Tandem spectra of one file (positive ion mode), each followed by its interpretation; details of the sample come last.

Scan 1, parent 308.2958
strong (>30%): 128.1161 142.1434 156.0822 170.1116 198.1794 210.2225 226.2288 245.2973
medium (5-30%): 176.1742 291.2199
Best ion formula, uncertain: C20H38NO+. Much of the strong signal is not assigned to this ion. Retention time: 591 s.

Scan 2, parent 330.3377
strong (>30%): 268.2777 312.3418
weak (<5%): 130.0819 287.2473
Ion formula C20H44NO2+; adduct and structure open. A better scan would help confirm this. Retention time: 593 s.

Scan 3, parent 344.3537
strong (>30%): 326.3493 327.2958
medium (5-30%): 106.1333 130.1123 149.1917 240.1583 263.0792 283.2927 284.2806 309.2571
Best ion formula, uncertain: C21H46NO2+. A better scan would help confirm this. Much of the strong signal is not assigned to this ion. Retention time: 596 s.

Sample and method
Organism or sample type: Homo sapiens
Instrument: LTQ Orbitrap Velos
Study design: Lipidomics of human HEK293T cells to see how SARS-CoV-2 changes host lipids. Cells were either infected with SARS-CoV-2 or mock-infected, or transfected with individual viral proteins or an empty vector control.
Treatment: viral protein NSP5 C145A mutant plasmid
Strain: HEK293T
Material: cells
Time: 48 h
Study: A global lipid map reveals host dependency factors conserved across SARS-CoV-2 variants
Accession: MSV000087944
